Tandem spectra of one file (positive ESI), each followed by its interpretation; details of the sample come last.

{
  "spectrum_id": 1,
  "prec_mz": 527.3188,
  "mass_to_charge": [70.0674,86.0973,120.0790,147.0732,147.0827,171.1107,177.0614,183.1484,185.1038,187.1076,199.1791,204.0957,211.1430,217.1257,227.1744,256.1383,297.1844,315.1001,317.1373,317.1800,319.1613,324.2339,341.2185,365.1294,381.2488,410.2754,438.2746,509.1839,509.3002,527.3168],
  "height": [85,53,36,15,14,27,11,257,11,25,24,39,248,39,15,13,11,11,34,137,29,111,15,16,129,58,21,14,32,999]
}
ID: Tentatively CC(C)CC(NC(=O)CNC(=O)C(CC(C)C)NC(=O)C1CCCN1)C(=O)NCC(=O)NC(C)C(=O)O or a related isomer (C24H42N6O7, [M+H]+). Retention time: 9.0 min.

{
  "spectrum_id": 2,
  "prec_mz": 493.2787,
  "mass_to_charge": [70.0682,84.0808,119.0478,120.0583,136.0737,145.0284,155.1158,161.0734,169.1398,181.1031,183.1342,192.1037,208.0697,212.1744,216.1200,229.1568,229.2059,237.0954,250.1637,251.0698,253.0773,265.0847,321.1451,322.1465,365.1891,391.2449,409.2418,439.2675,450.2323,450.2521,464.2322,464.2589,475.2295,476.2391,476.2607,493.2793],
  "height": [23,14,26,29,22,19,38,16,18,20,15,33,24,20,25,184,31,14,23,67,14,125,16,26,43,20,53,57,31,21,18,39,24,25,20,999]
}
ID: Small ions: 84.0808 C5H10N+. No formula scored well. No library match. Retention time: 9.1 min.

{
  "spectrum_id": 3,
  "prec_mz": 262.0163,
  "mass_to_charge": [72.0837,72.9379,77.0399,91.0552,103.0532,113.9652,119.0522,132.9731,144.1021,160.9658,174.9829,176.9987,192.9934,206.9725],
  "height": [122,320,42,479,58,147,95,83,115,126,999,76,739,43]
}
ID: Reads as metal adduct ion. Retention time: 9.0 min.

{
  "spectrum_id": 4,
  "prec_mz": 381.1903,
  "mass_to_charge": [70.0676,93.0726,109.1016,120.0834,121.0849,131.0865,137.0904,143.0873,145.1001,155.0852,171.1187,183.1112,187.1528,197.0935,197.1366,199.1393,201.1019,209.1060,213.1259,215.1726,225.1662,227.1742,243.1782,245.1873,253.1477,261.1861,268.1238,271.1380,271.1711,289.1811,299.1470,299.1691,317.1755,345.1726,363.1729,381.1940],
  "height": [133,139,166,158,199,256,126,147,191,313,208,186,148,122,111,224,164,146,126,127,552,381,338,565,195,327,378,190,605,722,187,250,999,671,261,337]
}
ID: Neutral losses: CH2O2 + H2O to 317.1755. Main product ions: 317.1755 C19H25O4+, 289.1811 C18H25O3+, 271.1711 C18H23O2+, 261.1861 C17H25O2+, 155.0852 C12H11+, 131.0865 C10H11+. Likely formula C20H28O7 ([M+H]+, ion C20H29O7+). Retention time: 9.1 min.

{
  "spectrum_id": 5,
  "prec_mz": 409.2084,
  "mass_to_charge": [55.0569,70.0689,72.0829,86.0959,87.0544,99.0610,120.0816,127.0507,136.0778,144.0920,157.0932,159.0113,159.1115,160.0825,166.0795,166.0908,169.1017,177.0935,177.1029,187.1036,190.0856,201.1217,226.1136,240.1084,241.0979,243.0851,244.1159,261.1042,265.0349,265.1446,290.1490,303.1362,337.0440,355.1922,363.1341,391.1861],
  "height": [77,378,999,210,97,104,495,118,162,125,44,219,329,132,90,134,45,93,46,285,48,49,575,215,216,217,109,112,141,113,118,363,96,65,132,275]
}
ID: Small ions: 120.0816 C8H10N+, 87.0544 C3H7N2O+, 86.0959 C5H12N+. Often a marker: 120.0816 (phenylalanine immonium), 86.0959 (leucine or isoleucine immonium); isomers are possible. No formula scored well. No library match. Retention time: 9.1 min.

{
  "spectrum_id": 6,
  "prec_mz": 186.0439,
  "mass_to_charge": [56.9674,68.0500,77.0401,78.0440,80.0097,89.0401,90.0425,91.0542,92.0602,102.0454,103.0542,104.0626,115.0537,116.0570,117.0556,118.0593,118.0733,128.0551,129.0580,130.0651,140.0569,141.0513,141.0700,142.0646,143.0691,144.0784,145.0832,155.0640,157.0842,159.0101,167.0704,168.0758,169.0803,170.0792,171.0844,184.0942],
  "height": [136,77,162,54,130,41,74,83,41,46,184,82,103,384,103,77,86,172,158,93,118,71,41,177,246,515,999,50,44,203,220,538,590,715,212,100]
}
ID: Small ions: 68.0500 C4H6N+. No formula scored well. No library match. Retention time: 9.0 min.

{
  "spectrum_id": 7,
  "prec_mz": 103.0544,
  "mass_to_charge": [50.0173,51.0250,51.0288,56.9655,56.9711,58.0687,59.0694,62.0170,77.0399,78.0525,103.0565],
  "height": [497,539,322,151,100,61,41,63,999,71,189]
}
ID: Ion formula C8H7+; adduct and structure open. This scan alone may not settle the call. Much of the strong signal is not assigned to this ion. Retention time: 9.1 min.

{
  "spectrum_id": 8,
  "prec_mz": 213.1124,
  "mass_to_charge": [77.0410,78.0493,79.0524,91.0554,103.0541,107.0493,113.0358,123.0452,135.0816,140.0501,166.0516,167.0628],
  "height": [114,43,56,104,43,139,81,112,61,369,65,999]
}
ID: Ion formula C11H17O4+; adduct and structure open. This scan alone may not settle the call. Much of the strong signal is not assigned to this ion. Retention time: 9.1 min.

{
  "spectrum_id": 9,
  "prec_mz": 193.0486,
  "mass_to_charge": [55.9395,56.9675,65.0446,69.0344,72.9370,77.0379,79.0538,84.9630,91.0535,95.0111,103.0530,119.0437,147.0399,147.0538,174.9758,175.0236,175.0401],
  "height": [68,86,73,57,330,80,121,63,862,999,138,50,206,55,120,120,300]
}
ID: Tentative composition C10H9O4+. The call may need more than this one scan. Retention time: 9.1 min.

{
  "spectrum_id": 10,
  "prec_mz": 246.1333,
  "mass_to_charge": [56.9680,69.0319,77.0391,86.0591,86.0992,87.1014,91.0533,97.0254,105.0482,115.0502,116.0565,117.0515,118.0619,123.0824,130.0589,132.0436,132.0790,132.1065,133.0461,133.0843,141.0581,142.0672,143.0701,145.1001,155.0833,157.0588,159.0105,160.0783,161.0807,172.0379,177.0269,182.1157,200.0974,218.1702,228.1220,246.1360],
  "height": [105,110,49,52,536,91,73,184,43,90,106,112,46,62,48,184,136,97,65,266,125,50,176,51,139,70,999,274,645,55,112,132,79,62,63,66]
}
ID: Tentative composition C11H20NO5+. The call may need more than this one scan. Much of the strong signal is not assigned to this ion. Retention time: 9.1 min.

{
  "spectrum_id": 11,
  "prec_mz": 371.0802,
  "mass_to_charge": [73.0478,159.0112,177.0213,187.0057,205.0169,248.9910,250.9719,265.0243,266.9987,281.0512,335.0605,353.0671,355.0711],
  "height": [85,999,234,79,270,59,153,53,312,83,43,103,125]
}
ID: Likely iron adduct ion: FeC18H21NO4+. Retention time: 9.0 min.

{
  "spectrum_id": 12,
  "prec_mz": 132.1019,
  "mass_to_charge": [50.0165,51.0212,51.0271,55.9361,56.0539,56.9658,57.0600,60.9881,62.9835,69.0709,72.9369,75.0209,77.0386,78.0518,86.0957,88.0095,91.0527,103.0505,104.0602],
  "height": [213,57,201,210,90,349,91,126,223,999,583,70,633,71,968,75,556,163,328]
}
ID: Neutral losses: CH2O2 to 86.0957. Assigned ions: 86.0957 C5H12N+, 69.0709 C5H9+. Likely formula C6H13NO2 ([M+H]+, ion C6H14NO2+). Much of the strong signal is not assigned to this ion. Retention time: 9.1 min.

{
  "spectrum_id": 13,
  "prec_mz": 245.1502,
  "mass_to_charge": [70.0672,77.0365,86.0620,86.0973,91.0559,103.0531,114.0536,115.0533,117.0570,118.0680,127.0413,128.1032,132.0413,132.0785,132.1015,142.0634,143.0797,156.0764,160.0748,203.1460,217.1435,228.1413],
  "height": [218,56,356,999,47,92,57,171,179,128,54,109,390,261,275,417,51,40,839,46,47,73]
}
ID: Small ions: 86.0973 C5H12N+. Often a marker: 86.0973 (leucine or isoleucine immonium); isomers are possible. Formula candidates: C11H21N2O4+ (66% of fragment height). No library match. Retention time: 9.1 min.

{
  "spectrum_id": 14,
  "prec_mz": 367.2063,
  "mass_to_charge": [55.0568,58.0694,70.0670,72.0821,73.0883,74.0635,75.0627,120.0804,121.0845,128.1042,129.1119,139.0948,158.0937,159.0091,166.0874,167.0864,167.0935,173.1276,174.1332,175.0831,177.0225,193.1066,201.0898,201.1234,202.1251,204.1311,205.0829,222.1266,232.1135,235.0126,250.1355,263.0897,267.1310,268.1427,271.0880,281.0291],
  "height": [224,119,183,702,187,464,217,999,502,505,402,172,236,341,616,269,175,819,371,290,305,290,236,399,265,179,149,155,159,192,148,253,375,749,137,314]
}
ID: Tentatively Val-Thr-Phe, CC(C)C(N)C(=O)NC(C(=O)NC(Cc1ccccc1)C(=O)O)C(C)O or a related isomer (C18H27N3O5, [M+H]+). What was isolated is the M+1 isotope of that ion. Retention time: 9.1 min.

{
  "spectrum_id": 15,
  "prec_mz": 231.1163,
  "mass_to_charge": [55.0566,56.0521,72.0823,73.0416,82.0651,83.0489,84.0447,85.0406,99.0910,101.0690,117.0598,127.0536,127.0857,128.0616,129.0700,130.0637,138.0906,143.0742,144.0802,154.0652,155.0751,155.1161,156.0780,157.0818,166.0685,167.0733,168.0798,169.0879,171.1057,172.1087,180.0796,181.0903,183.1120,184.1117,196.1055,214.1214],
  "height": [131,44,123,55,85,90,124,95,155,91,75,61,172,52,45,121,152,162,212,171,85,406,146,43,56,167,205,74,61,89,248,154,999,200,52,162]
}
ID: Neutral losses: CH4S to 183.1120. Tentative composition C10H19N2O2S+. The call may need more than this one scan. Retention time: 9.1 min.

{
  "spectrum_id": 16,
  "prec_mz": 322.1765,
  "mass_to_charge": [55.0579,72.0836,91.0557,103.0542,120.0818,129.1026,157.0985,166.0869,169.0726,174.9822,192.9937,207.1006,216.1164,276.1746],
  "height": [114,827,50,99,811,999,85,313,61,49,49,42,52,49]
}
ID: Likely formula C16H23N3O4 ([M+H]+, ion C16H24N3O4+). This scan alone may not settle the call. Retention time: 9.0 min.
Chance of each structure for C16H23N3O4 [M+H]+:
  45% Phe-Gly-Val, CC(C)C(NC(=O)CNC(=O)C(N)Cc1ccccc1)C(=O)O
  55% something else

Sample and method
Source given for the study: vinegar
Acquired on: Agilent 5977B,  TripleTOF5600
Sample metadata: material: commercial vinegar
Project: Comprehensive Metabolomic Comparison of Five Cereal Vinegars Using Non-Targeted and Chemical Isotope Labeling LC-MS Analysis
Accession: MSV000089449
